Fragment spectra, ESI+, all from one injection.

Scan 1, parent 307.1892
291.195(58)
291.158(38) (C17H23O4+ loss of CH4)
273.184(37)
205.122(38) (C13H17O2+ loss of C5H10O2)
163.112(48) (C11H15O+ loss of C7H12O3)
139.075(39) (C8H11O2+ loss of C10H16O2)
135.080(42) (C9H11O+ loss of C9H16O3)
133.101(34) (C10H13+ loss of C8H14O4)
127.075(42) (C7H11O2+ loss of C11H16O2)
125.096(59)
125.060(35) (C7H9O2+ loss of C11H18O2)
123.080(71)
121.101(60) (C9H13+ loss of C9H14O4)
119.086(37) (C9H11+ loss of C9H16O4)
109.101(34) (C8H13+ loss of C10H14O4)
109.065(56) (C7H9O+ loss of C11H18O3)
107.086(58) (C8H11+)
105.034(46) (C7H5O+)
99.080(38) (C6H11O+)
99.044(100) (C5H7O2+)
97.065(38) (C6H9O+)
95.085(43) (C7H11+)
95.049(35) (C6H7O+)
93.070(52) (C7H9+)
85.065(61) (C5H9O+)
81.070(36) (C6H9+)
71.049(51) (C4H7O+)
59.050(39) (C3H7O+)
Ion formula C18H27O4+; adduct and structure open. This scan alone may not settle the call. (p = 0.91). Retention time: 2.5 min.

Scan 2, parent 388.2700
325.202(41) (C18H29O5+ loss of C2H9NO)
307.189(76) (C18H27O4+ loss of C2H11NO2)
289.181(37) (C18H25O3+ loss of C2H13NO3)
183.102(74) (C10H15O3+)
167.106(35) (C10H15O2+)
165.091(44) (C10H13O2+)
153.091(40) (C9H13O2+)
149.096(32) (C10H13O+)
141.091(42) (C8H13O2+)
135.080(31) (C9H11O+)
127.075(39) (C7H11O2+)
125.096(72)
125.060(31) (C7H9O2+)
123.080(59)
121.101(35) (C9H13+)
111.080(52) (C7H11O+)
109.065(54) (C7H9O+)
107.086(52) (C8H11+)
99.044(100) (C5H7O2+)
97.065(32) (C6H9O+)
95.085(40) (C7H11+)
95.049(41) (C6H7O+)
93.070(43) (C7H9+)
85.065(42) (C5H9O+)
84.044(36)
83.049(31) (C5H7O+)
81.070(40) (C6H9+)
59.050(62) (C3H7O+)
Ion formula probably C20H38NO6+. Another ion of the same compound would help confirm this. (p = 0.59). Retention time: 2.6 min.

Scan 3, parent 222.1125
222.113(100) (C12H16NO3+ precursor)
205.122(29)
204.102(11) (C12H14NO2+ loss of H2O)
194.118(12) (C11H16NO2+ loss of CO)
187.112(14)
181.122(6)
177.110(9)
176.107(70) (C11H14NO+ loss of CH2O2)
165.091(11) (C10H13O2+ loss of C2H3NO)
163.112(8) (C11H15O+ loss of CHNO2)
163.075(8) (C10H11O2+ loss of C2H5NO)
150.091(29) (C9H12NO+ loss of C3H4O2)
137.096(8) (C9H13O+ loss of C3H3NO2)
137.060(17) (C8H9O2+ loss of C4H7NO)
136.076(7) (C8H10NO+ loss of C4H6O2)
135.080(7) (C9H11O+ loss of C3H5NO2)
125.096(6)
123.080(10)
119.085(6) (C9H11+ loss of C3H5NO3)
109.065(10) (C7H9O+ loss of C5H7NO2)
108.081(7) (C7H10N+ loss of C5H6O3)
107.086(8) (C8H11+ loss of C4H5NO3)
99.044(10) (C5H7O2+ loss of C7H9NO)
95.049(26) (C6H7O+ loss of C6H9NO2)
87.044(14) (C4H7O2+ loss of C8H9NO)
86.060(7) (C4H8NO+ loss of C8H8O2)
71.049(7) (C4H7O+ loss of C8H9NO2)
55.018(19) (C3H3O+ loss of C9H13NO2)
C12H16NO3+; most likely C12H15NO3 as [M+H]+. No structure assigned. (p = 0.78). Retention time: 2.6 min.
Structure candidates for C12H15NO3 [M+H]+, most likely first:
- Metaxalone, Cc1cc(C)cc(OCC2CN=C(O)O2)c1 (6%)
- Uncinine, CC(C)=C1C=C(CN2CCCC2=O)C(=O)O1 (5%)
- not listed (89%)

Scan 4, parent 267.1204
267.120(100) (C12H20NaO5+ precursor)
249.148(9)
231.138(6)
209.117(8) (C12H17O3+ loss of H3NaO2)
207.138(3)
191.107(5) (C12H15O2+ loss of H5NaO3)
189.127(5)
173.096(4) (C12H13O+ loss of H7NaO4)
171.117(3)
167.107(3) (C10H15O2+ loss of C2H5NaO3)
149.096(4) (C10H13O+ loss of C2H7NaO4)
145.101(4) (C11H13+ loss of CH7NaO5)
135.080(4) (C9H11O+ loss of C3H9NaO4)
125.060(3) (C7H9O2+ loss of C5H11NaO3)
123.080(4)
121.101(5) (C9H13+ loss of C3H7NaO5)
121.065(3) (C8H9O+ loss of C4H11NaO4)
119.086(4) (C9H11+ loss of C3H9NaO5)
111.080(3) (C7H11O+ loss of C5H9NaO4)
109.065(5) (C7H9O+ loss of C5H11NaO4)
107.086(5) (C8H11+ loss of C4H9NaO5)
105.034(7) (C7H5O+ loss of C5H15NaO4)
101.060(3) (C5H9O2+ loss of C7H11NaO3)
99.044(8) (C5H7O2+ loss of C7H13NaO3)
95.086(3) (C7H11+ loss of C5H9NaO5)
95.049(3) (C6H7O+ loss of C6H13NaO4)
93.070(3) (C7H9+ loss of C5H11NaO5)
81.070(3) (C6H9+ loss of C6H11NaO5)
C12H20NaO5+; most likely C12H20O5 as [M+Na]+. No structure assigned. (p = 0.86). Retention time: 2.5 min.

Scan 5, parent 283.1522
283.151(26) (C15H23O5+ precursor)
266.147(19)
265.143(100) (C15H21O4+ loss of H2O)
247.133(41) (C15H19O3+ loss of 2 H2O)
229.122(12) (C15H17O2+ loss of 3 H2O)
223.133(13) (C13H19O3+ loss of C2H4O2)
219.138(12) (C14H19O2+ loss of CH2O2 + H2O)
207.102(10) (C12H15O3+ loss of C3H8O2)
205.122(29) (C13H17O2+ loss of C2H6O3)
187.112(16) (C13H15O+ loss of C2H8O4)
183.102(31) (C10H15O3+ loss of C5H8O2)
181.086(13) (C10H13O3+ loss of C5H10O2)
165.091(16) (C10H13O2+ loss of C5H10O3)
159.117(11) (C12H15+ loss of C3H8O5)
145.101(10) (C11H13+ loss of C4H10O5)
137.096(20) (C9H13O+ loss of C6H10O4)
133.101(12) (C10H13+ loss of C5H10O5)
123.080(24)
109.065(24) (C7H9O+ loss of C8H14O4)
107.085(13) (C8H11+ loss of C7H12O5)
107.049(29) (C7H7O+ loss of C8H16O4)
101.060(17) (C5H9O2+ loss of C10H14O3)
99.044(98) (C5H7O2+ loss of C10H16O3)
95.085(13) (C7H11+ loss of C8H12O5)
93.070(36) (C7H9+ loss of C8H14O5)
85.065(22) (C5H9O+ loss of C10H14O4)
81.070(11) (C6H9+)
71.049(14) (C4H7O+)
C15H23O5+; most likely C15H22O5 as [M+H]+. No structure assigned. (p = 0.79). Retention time: 2.6 min.
Structure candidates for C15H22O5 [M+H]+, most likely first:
- artemisinin, CC1CCC2C(C)C(=O)OC3OC4(C)CCC1C32OO4 (26%)
- CC1COC2OC3(C)CCC4C(C)C(=O)CC1C24OO3 (7%)
- CCC1C(=O)OC2OC3(C)CCC4CCCC1C42OO3 (5%)
- CC1CCC2CC(=O)OC3(C)OC4(C)CCC1C23OO4 (4%)
- CC12CC3OC4CCC(=O)OC4CC3OC1CCCO2 (4%)
- not listed (54%)

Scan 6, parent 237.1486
237.148(100) (C14H21O3+ precursor)
220.133(28)
219.138(42) (C14H19O2+ loss of H2O)
192.138(27)
191.059(15)
177.091(9) (C11H13O2+ loss of C3H8O)
168.102(31)
151.075(52) (C9H11O2+ loss of C5H10O)
150.091(88)
149.096(27) (C10H13O+ loss of C4H8O2)
139.075(89) (C8H11O2+ loss of C6H10O)
133.101(9) (C10H13+ loss of C4H8O3)
131.086(10) (C10H11+ loss of C4H10O3)
127.112(16) (C8H15O+ loss of C6H6O2)
123.080(20)
121.101(12) (C9H13+ loss of C5H8O3)
121.065(9) (C8H9O+ loss of C6H12O2)
119.086(11) (C9H11+ loss of C5H10O3)
109.065(15) (C7H9O+ loss of C7H12O2)
107.086(20) (C8H11+ loss of C6H10O3)
99.080(35) (C6H11O+ loss of C8H10O2)
95.086(14) (C7H11+ loss of C7H10O3)
95.049(11) (C6H7O+ loss of C8H14O2)
93.070(15) (C7H9+ loss of C7H12O3)
86.060(9)
81.070(11) (C6H9+ loss of C8H12O3)
71.049(18) (C4H7O+ loss of C10H14O2)
69.034(10) (C4H5O+ loss of C10H16O2)
C14H21O3+; most likely C14H20O3 as [M+H]+. No structure assigned. (p = 0.86). Retention time: 2.6 min.

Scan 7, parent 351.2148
351.215(100) (C18H32NaO5+ precursor)
334.207(1)
333.203(6) (C18H30NaO4+ loss of H2O)
333.167(1)
301.095(2)
293.172(2) (C15H26NaO4+ loss of C3H6O)
293.136(2) (C14H22NaO5+ loss of C4H10)
283.085(2)
251.125(2) (C12H20NaO4+ loss of C6H12O)
247.091(4)
238.086(6)
235.094(4) (C11H16NaO4+ loss of C7H16O)
230.070(3)
224.088(1)
209.079(1) (C9H14NaO4+ loss of C9H18O)
207.136(1) (C11H20NaO2+ loss of C7H12O3)
167.068(1) (C7H12NaO3+ loss of C11H20O2)
149.060(5) (C9H9O2+)
143.036(1)
135.080(1) (C9H11O+)
125.096(1)
123.080(1)
123.042(1) (C5H8NaO2+)
109.065(2) (C7H9O+)
107.086(1) (C8H11+)
105.034(7) (C7H5O+)
99.044(1) (C5H7O2+)
95.049(1) (C6H7O+)
Ion formula probably C18H32NaO5+. (p = 0.56). Retention time: 2.5 min.

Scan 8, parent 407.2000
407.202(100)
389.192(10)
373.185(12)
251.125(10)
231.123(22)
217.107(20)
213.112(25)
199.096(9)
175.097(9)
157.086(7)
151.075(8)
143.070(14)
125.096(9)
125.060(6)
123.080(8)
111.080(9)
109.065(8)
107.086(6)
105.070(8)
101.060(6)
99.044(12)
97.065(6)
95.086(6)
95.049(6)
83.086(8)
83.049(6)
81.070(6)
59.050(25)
By mass alone: 107.086 C8H11+, 105.070 C8H9+, 95.086 C7H11+, 83.086 C6H11+, 81.070 C6H9+, 59.050 C3H7O+. Tentative formulas, best first: C17H31N2O9+ (95% of fragment height). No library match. Retention time: 2.6 min.

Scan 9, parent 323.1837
323.183(100) (C18H27O5+ precursor)
305.173(9) (C18H25O4+ loss of H2O)
267.054(6)
265.141(6)
263.125(7)
230.070(43)
207.099(15)
207.054(5)
163.028(6)
153.091(6) (C9H13O2+ loss of C9H14O3)
149.096(5) (C10H13O+ loss of C8H14O4)
149.060(7) (C9H9O2+ loss of C9H18O3)
135.080(8) (C9H11O+ loss of C9H16O4)
125.096(5)
123.081(7)
123.042(6)
119.086(5) (C9H11+)
115.075(6) (C6H11O2+)
111.080(8) (C7H11O+)
109.065(8) (C7H9O+)
107.085(6) (C8H11+)
105.034(30) (C7H5O+)
99.044(11) (C5H7O2+)
97.065(6) (C6H9O+)
95.085(6) (C7H11+)
95.049(6) (C6H7O+)
93.070(6) (C7H9+)
59.050(6) (C3H7O+)
Ion formula C18H27O5+; adduct and structure open. This scan alone may not settle the call. (p = 0.97). Retention time: 2.5 min.

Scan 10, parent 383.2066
383.205(100) (C20H31O7+ precursor)
365.195(11) (C20H29O6+ loss of H2O)
325.162(13)
308.222(7)
290.211(12)
268.123(8)
267.120(51)
229.075(19)
183.102(11) (C10H15O3+)
181.086(7) (C10H13O3+)
167.069(9)
165.091(11) (C10H13O2+)
149.096(7) (C10H13O+)
149.060(26) (C9H9O2+)
135.080(10) (C9H11O+)
127.075(8) (C7H11O2+)
125.096(8)
125.060(8) (C7H9O2+)
123.080(12)
123.042(30)
109.065(12) (C7H9O+)
107.085(8) (C8H11+)
105.034(8) (C7H5O+)
101.060(7) (C5H9O2+)
99.044(32) (C5H7O2+)
95.085(8) (C7H11+)
95.049(10) (C6H7O+)
71.049(10) (C4H7O+)
Ion formula probably C20H31O7+. This scan alone may not settle the call. (p = 0.77). Retention time: 2.5 min.

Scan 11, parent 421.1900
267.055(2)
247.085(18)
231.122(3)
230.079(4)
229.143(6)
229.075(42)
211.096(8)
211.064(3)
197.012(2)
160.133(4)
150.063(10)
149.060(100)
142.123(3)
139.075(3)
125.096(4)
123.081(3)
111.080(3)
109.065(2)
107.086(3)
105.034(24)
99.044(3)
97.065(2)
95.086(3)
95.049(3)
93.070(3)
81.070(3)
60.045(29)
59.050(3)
By mass alone: 60.045 C2H6NO+. Tentative formulas, best first: C20H29N4O4S+ (100% of fragment height). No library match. Retention time: 2.5 min.

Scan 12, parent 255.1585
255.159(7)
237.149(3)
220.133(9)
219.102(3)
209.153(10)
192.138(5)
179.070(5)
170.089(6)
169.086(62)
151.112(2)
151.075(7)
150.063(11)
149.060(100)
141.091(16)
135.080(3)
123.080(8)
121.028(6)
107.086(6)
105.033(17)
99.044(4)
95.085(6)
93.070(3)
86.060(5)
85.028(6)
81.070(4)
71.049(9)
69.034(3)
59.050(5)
C14H23O4+; most likely C14H22O4 as [M+H]+. No structure assigned. Some main peaks are unassigned, so the spectrum may be mixed. Retention time: 2.6 min.

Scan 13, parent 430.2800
377.232(39) (C22H33O5+ loss of 2 H2O + NH3)
349.201(69) (C20H29O5+ loss of C2H11NO2)
209.117(45) (C12H17O3+)
183.102(66) (C10H15O3+)
167.107(39) (C10H15O2+)
165.091(45) (C10H13O2+)
155.107(38) (C9H15O2+)
153.091(46) (C9H13O2+)
151.075(32) (C9H11O2+)
143.107(38) (C8H15O2+)
135.080(40) (C9H11O+)
127.112(37) (C8H15O+)
127.075(56) (C7H11O2+)
125.096(90)
125.060(49) (C7H9O2+)
123.080(73)
121.101(41) (C9H13+)
111.081(36) (C7H11O+)
109.101(34) (C8H13+)
109.065(60) (C7H9O+)
107.085(52) (C8H11+)
99.044(100) (C5H7O2+)
97.065(37) (C6H9O+)
95.086(40) (C7H11+)
95.049(45) (C6H7O+)
93.070(48) (C7H9+)
85.065(36) (C5H9O+)
71.049(44) (C4H7O+)
C22H40NO7+; most likely C22H36O7 as [M+NH4]+. No structure assigned. (p = 0.89). Retention time: 2.6 min.

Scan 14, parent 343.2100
327.179(39) (C17H27O6+ loss of CH4)
309.169(76) (C17H25O5+ loss of CH6O)
291.195(35)
291.159(47) (C17H23O4+ loss of CH8O2)
209.117(32) (C12H17O3+ loss of C6H14O3)
183.102(35) (C10H15O3+ loss of C8H16O3)
181.049(88) (C9H9O4+ loss of C9H22O2)
163.112(44) (C11H15O+ loss of C7H16O5)
163.075(100) (C10H11O2+ loss of C8H20O4)
153.091(39) (C9H13O2+ loss of C9H18O4)
137.096(34) (C9H13O+)
127.075(73) (C7H11O2+)
125.096(50)
123.080(52)
111.080(33) (C7H11O+)
109.065(42) (C7H9O+)
107.086(46) (C8H11+)
107.049(32) (C7H7O+)
105.034(59) (C7H5O+)
99.044(83) (C5H7O2+)
97.065(33) (C6H9O+)
95.085(45) (C7H11+)
95.049(36) (C6H7O+)
93.070(32) (C7H9+)
83.049(32) (C5H7O+)
81.070(36) (C6H9+)
71.049(32) (C4H7O+)
59.050(83) (C3H7O+)
Ion formula probably C18H31O6+. (p = 0.78). Retention time: 2.6 min.

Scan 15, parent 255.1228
209.153(1)
179.070(1)
169.086(6) (C9H13O3+ loss of C4H6O2)
150.063(11)
149.060(100) (C9H9O2+ (*CCOC(=O)c1ccccc1))
141.091(2)
123.080(1)
121.028(2)
106.037(1)
105.033(19) (C7H5O+ benzoyl)
99.044(3)
95.086(1)
95.049(1)
85.028(2)
71.049(3)
Likely 2-[2-(2-hydroxyethoxy)ethoxy]ethyl benzoate, O=C(OCCOCCOCCO)c1ccccc1 (C13H18O5, [M+H]+). Class: Benzene and substituted derivatives. (p = 0.79). Retention time: 2.5 min.
Structure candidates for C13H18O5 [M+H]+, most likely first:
- 2-[2-(2-hydroxyethoxy)ethoxy]ethyl benzoate, O=C(OCCOCCOCCO)c1ccccc1 (79%)
- not listed (21%)

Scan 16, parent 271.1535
271.153(38) (C14H23O5+ precursor)
253.143(16) (C14H21O4+ loss of H2O)
237.148(100)
219.138(18)
169.122(10) (C10H17O2+ loss of C4H6O3)
151.112(55) (C10H15O+ loss of C4H8O4)
151.076(12) (C9H11O2+ loss of C5H12O3)
149.096(8) (C10H13O+ loss of C4H10O4)
149.060(16) (C9H9O2+ loss of C5H14O3)
139.075(24) (C8H11O2+ loss of C6H12O3)
134.104(10)
133.101(82) (C10H13+ loss of C4H10O5)
127.075(12) (C7H11O2+ loss of C7H12O3)
123.117(11) (C9H15+ loss of C5H8O5)
123.080(7)
109.101(46) (C8H13+ loss of C6H10O5)
109.065(10) (C7H9O+ loss of C7H14O4)
107.086(27) (C8H11+ loss of C6H12O5)
105.070(16) (C8H9+ loss of C6H14O5)
99.080(11) (C6H11O+ loss of C8H12O4)
99.044(7) (C5H7O2+ loss of C9H16O3)
93.070(15) (C7H9+ loss of C7H14O5)
91.054(20) (C7H7+ loss of C7H16O5)
83.049(8) (C5H7O+ loss of C9H16O4)
81.070(22) (C6H9+ loss of C8H14O5)
69.070(7) (C5H9+)
67.055(16) (C5H7+)
57.034(12) (C3H5O+)
Ion formula probably C14H23O5+. This scan alone may not settle the call. (p = 0.70). Retention time: 2.6 min.

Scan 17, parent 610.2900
447.344(6)
347.165(18)
323.162(3)
306.156(3)
305.153(20) (C21H21O2+)
299.163(7) (C19H23O3+)
282.158(18)
281.153(100) (C19H21O2+)
249.147(4)
235.075(8) (C16H11O2+)
225.091(8) (C15H13O2+)
211.076(26) (C14H11O2+)
197.059(4)
181.050(13) (C9H9O4+)
173.060(3)
167.070(4) (C9H11O3+)
165.090(4)
151.039(10) (C8H7O3+)
150.076(7) (C5H12NO4+)
137.059(3)
133.049(13) (C5H9O4+)
123.042(8)
115.039(16) (C5H7O3+)
107.049(4) (C7H7O+)
97.029(15) (C5H5O2+)
87.044(9) (C4H7O2+)
85.029(7) (C4H5O2+)
69.034(13) (C4H5O+)
Tentatively Aceroside III, OCC1(O)COC(OCC2OC(OC3CCCCc4ccc(O)c(c4)Oc4ccc(cc4)CC3)C(O)C(O)C2O)C1O or a related isomer (C30H40O12, [M+NH4]+). (p = 0.52). Retention time: 2.6 min.
Structure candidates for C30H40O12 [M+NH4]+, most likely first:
- Aceroside III, OCC1(O)COC(OCC2OC(OC3CCCCc4ccc(O)c(c4)Oc4ccc(cc4)CC3)C(O)C(O)C2O)C1O (34%)
- OCC1(O)COC(OCC2OC(OC3CCCCc4ccc(O)c(c4)Oc4cccc(c4)CC3)C(O)C(O)C2O)C1O (13%)
- not listed (53%)

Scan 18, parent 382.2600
382.260(100) (C21H36NO5+ precursor)
365.194(8)
291.216(6)
290.211(34) (C18H28NO2+ loss of C3H8O3)
267.120(17)
265.142(5) (C15H21O4+ loss of C6H15NO)
215.127(7) (C11H19O4+ loss of C10H17NO)
183.101(5) (C10H15O3+ loss of C11H21NO2)
165.091(8) (C10H13O2+)
153.091(5) (C9H13O2+)
149.096(7) (C10H13O+)
149.060(5) (C9H9O2+)
135.080(7) (C9H11O+)
127.075(5) (C7H11O2+)
125.096(8)
125.059(5) (C7H9O2+)
123.080(8)
123.042(31)
111.080(6) (C7H11O+)
109.065(8) (C7H9O+)
107.086(6) (C8H11+)
99.044(25) (C5H7O2+)
97.065(6) (C6H9O+)
95.085(7) (C7H11+)
95.049(7) (C6H7O+)
93.070(6) (C7H9+)
81.070(5) (C6H9+)
71.049(7) (C4H7O+)
Ion formula probably C21H36NO5+. (p = 0.73). Retention time: 2.6 min.

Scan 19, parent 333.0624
333.063(100) (C12H14N4NaO4S+ precursor)
299.148(4)
279.195(5)
269.174(3)
189.112(3)
183.102(4) (C11H14NNa+•)
167.070(3) (C9H11O3+ loss of C3H3N4NaOS)
155.107(3)
153.091(3) (C9H13O2+ loss of C3HN4NaO2S)
150.063(5)
149.060(34) (C9H9O2+ loss of C3H5N4NaO2S)
137.060(3) (C8H9O2+ loss of C4H5N4NaO2S)
127.112(3)
127.075(4) (C7H11O2+)
125.096(8)
123.080(3)
111.081(3) (C7H11O+)
111.044(3) (C6H7O2+)
109.065(6) (C7H9O+)
107.086(4) (C8H11+)
105.034(4) (C7H5O+)
99.044(4) (C5H7O2+)
95.086(3) (C7H11+)
95.049(3) (C6H7O+)
93.070(3) (C7H9+)
85.065(3) (C5H9O+)
81.070(3) (C6H9+)
71.049(3) (C4H7O+)
Tentatively Sulfadimethoxine, COc1cc(NS(=O)(=O)c2ccc(N)cc2)nc(OC)n1 or a related isomer (C12H14N4O4S, [M+Na]+). Another ion of the same compound would help confirm this. (p = 0.63). Retention time: 2.6 min.

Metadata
Species: Homo sapiens
Instrument: Q Exactive
Extract: ethanol-water (9:1)
Material: arm skin swab
Method: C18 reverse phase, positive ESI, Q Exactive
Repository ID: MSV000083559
